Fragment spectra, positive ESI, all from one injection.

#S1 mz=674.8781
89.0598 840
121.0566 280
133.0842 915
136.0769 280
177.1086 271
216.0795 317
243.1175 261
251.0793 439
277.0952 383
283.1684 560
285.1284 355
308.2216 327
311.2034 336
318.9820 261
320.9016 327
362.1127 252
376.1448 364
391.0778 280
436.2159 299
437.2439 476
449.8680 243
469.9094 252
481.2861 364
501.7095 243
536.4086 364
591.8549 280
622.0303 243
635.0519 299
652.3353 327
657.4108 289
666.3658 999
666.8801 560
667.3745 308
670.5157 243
Fragments with one fitting formula: 136.0769 C8H10NO+, 89.0598 C4H9O2+. Commonly read as 136.0769 (tyrosine immonium), 89.0598 (polyethylene glycol unit), though other structures fit. Elutes at 3.3 min.

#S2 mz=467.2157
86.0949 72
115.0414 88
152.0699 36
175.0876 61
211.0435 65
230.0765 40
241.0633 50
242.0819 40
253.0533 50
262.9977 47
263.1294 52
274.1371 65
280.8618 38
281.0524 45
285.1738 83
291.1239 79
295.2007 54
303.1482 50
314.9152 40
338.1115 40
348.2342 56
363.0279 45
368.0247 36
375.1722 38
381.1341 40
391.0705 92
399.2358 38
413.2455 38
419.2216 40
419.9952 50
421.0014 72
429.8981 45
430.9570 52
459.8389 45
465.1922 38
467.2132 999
Tentative composition C24H32N2NaO6+. Another ion of the same compound would help confirm this. Confidence 0.69. Elutes at 3.1 min.
Fragment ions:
- 467.2132: C24H32N2NaO6+ (precursor)
- 375.1722: C23H23N2O3+ (CH9NaO3 lost)
- 303.1482: C18H20N2NaO+
- 291.1239: C16H19O5+
- 281.0524: C13H10N2NaO4+
- 263.1294: C15H19O4+
- 242.0819: C14H12NO3+
- 175.0876: C10H11N2O+
- 152.0699: C8H10NO2+

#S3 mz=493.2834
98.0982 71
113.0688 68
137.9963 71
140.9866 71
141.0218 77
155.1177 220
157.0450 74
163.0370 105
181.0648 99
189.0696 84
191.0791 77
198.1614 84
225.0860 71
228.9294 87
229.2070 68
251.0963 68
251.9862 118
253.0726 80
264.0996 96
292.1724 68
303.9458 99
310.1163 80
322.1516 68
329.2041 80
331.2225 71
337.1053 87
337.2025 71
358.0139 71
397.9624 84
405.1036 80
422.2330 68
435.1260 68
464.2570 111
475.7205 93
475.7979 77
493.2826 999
Ion formula C28H37N4O4+; adduct and structure open. This scan alone may not settle the call. Elutes at 2.5 min.

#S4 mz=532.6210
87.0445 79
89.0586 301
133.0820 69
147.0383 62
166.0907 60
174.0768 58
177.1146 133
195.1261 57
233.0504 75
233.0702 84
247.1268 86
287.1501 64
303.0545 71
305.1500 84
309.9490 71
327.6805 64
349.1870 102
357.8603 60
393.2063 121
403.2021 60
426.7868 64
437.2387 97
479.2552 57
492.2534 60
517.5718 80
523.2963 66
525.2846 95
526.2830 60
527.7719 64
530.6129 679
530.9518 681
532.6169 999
Fragments with one fitting formula: 89.0586 C4H9O2+, 87.0445 C4H7O2+. Commonly read as 89.0586 (polyethylene glycol unit), though other structures fit. Elutes at 3.5 min.

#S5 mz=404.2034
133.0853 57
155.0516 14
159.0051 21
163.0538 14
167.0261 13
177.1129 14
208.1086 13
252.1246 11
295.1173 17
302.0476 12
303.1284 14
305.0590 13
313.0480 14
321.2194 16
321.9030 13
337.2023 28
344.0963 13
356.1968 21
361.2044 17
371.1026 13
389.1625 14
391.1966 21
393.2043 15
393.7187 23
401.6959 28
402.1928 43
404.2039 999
Tentative composition C20H31NNaO6+. Another ion of the same compound would help confirm this. Elutes at 3.0 min.

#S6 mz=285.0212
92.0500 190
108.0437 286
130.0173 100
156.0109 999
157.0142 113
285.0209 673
Likely Sulfachloropyridazine, Nc1ccc(S(=O)(=O)Nc2ccc(Cl)nn2)cc1 (C10H9ClN4O2S, [M+H]+). Class: Benzene and substituted derivatives. Confidence 0.89. Elutes at 2.5 min.
Fragment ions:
- 285.0209: C10H10ClN4O2S+ (precursor)
- 156.0109: C6H6NO2S+ (*S(=O)(=O)c1ccc(N)cc1)
- 130.0173: C4H5ClN3+ (*Nc1ccc(Cl)nn1)
- 108.0437: C6H6NO+
- 92.0500: C6H6N+ (*c1ccc(N)cc1)
Possible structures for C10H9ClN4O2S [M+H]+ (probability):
- Sulfachloropyridazine, Nc1ccc(S(=O)(=O)Nc2ccc(Cl)nn2)cc1: 0.89
- Sulfaclozine, Nc1ccc(S(=O)(=O)Nc2cncc(Cl)n2)cc1: 0.04
- not listed: 0.07

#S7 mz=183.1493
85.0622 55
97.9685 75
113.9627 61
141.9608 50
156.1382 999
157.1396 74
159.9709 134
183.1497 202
C10H19N2O+; most likely C10H18N2O as [M+H]+. No structure assigned. This scan alone may not settle the call. Confidence 0.86. Elutes at 3.0 min.
Fragment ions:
- 183.1497: C10H19N2O+ (precursor)
- 156.1382: C9H18NO+ (HCN lost)

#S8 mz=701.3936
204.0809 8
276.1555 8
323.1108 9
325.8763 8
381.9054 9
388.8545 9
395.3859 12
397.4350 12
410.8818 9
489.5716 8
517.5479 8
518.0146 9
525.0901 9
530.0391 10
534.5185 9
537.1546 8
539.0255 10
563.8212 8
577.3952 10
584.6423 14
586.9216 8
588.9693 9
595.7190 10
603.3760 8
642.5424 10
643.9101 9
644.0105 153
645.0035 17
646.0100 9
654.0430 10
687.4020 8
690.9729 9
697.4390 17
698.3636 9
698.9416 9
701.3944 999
Tentative composition C30H62NaO16+. Another ion of the same compound would help confirm this. Elutes at 3.0 min.

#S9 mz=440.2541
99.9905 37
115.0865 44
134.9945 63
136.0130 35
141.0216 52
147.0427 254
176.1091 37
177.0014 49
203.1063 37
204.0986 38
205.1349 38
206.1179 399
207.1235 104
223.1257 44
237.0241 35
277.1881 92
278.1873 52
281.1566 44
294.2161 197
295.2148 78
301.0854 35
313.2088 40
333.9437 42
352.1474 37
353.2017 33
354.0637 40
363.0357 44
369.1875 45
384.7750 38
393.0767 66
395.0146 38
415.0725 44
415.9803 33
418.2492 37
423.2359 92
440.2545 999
C25H34N3O4+; most likely C25H33N3O4 as [M+H]+. No structure assigned. Confidence 0.77. Elutes at 2.6 min.
Fragment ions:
- 440.2545: C25H34N3O4+ (precursor)
- 294.2161: C16H28N3O2+
- 278.1873: C15H24N3O2+
- 206.1179: C12H16NO2+
- 205.1349: C12H17N2O+
- 204.0986: C7H14N3O4+
- 203.1063: C13H15O2+
- 115.0865: C5H11N2O+
Possible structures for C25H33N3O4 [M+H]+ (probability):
- O=C(C=Cc1ccc(O)cc1)NCCCCNCCCNC(=O)CCc1ccc(O)cc1 (in silico): 0.16
- O=C(C=Cc1ccc(O)cc1)NCCCNCCCCNC(=O)CCc1ccc(O)cc1 (in silico): 0.04
- not listed: 0.80

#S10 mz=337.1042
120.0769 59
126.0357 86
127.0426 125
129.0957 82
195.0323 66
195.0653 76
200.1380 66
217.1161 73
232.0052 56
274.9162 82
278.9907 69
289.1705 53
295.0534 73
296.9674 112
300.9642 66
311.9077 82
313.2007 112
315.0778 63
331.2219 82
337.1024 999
Tentative composition C18H18NaO5+. Another ion of the same compound would help confirm this. Elutes at 2.3 min.

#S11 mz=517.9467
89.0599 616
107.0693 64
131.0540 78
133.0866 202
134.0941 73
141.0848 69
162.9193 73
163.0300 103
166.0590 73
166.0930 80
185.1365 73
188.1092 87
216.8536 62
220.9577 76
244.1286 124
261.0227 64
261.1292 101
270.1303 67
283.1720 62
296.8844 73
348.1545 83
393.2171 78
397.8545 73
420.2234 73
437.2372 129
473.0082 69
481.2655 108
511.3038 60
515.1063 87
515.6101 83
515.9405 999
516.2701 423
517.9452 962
Fragments with one fitting formula: 107.0693 C4H11O3+, 89.0599 C4H9O2+. Commonly read as 89.0599 (polyethylene glycol unit), though other structures fit. Elutes at 3.5 min.

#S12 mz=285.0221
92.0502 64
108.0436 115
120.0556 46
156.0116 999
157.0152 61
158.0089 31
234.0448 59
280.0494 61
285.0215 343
Likely Sulfachloropyridazine, Nc1ccc(S(=O)(=O)Nc2ccc(Cl)nn2)cc1 (C10H9ClN4O2S, [M+H]+). Confidence 0.76. Elutes at 2.5 min.
Fragment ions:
- 285.0215: C10H10ClN4O2S+ (precursor)
- 156.0116: C6H6NO2S+ (*S(=O)(=O)c1ccc(N)cc1)
- 120.0556: C6H6N3+
- 108.0436: C6H6NO+
- 92.0502: C6H6N+ (*c1ccc(N)cc1)
Possible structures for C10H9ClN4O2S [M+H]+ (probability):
- Sulfachloropyridazine, Nc1ccc(S(=O)(=O)Nc2ccc(Cl)nn2)cc1: 0.76
- Sulfaclozine, Nc1ccc(S(=O)(=O)Nc2cncc(Cl)n2)cc1: 0.11
- not listed: 0.13

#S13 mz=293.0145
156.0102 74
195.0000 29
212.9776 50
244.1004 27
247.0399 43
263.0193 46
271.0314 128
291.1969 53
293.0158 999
Ion formula C9H10N4NaO2S2+; adduct and structure open. Another ion of the same compound would help confirm this. Elutes at 2.2 min.

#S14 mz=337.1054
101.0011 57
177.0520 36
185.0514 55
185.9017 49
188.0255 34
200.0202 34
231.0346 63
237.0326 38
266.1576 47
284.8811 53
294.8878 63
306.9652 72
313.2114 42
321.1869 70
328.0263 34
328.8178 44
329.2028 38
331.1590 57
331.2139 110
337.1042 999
Tentative composition C18H18NaO5+. Another ion of the same compound would help confirm this. Elutes at 2.4 min.

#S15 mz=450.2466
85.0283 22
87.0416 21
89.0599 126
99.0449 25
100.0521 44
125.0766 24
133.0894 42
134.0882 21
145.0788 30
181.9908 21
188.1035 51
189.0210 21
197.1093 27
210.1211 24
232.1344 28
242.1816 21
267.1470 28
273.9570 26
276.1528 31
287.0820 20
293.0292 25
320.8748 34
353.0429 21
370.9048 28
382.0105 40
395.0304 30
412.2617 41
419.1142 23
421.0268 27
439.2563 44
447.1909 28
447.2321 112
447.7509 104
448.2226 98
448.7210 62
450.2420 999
Fragments with one fitting formula: 99.0449 C5H7O2+, 89.0599 C4H9O2+, 85.0283 C4H5O2+. Commonly read as 89.0599 (polyethylene glycol unit), though other structures fit. Elutes at 3.2 min.

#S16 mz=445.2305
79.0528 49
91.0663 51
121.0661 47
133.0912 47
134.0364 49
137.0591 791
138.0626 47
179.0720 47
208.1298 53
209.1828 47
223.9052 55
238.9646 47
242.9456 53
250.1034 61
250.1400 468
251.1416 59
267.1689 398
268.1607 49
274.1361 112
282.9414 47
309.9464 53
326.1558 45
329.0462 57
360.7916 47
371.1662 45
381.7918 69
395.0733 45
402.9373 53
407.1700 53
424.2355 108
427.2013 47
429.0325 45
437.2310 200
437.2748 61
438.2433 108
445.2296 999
C24H33N2O6+; most likely C24H32N2O6 as [M+H]+. No structure assigned. This scan alone may not settle the call. Confidence 0.72. Elutes at 3.1 min.
Fragment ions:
- 445.2296: C24H33N2O6+ (precursor)
- 326.1558: C23H20NO+
- 267.1689: C14H23N2O3+
- 137.0591: C8H9O2+
- 121.0661: C8H9O+
Possible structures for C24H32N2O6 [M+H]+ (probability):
- JBIR-94, COc1cc(CCC(=O)NCCCCNC(=O)CCc2ccc(O)c(OC)c2)ccc1O: 0.35
- not listed: 0.65

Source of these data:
Source: Homo sapiens
Acquired on: impact
Sample: clinical group: healthy; time: day 12; extract: ethanol-water (9:1); material: feces; method: C18 reverse phase, ESI positive, Maxis Impact HD
Project: Malawi Legume Study
MassIVE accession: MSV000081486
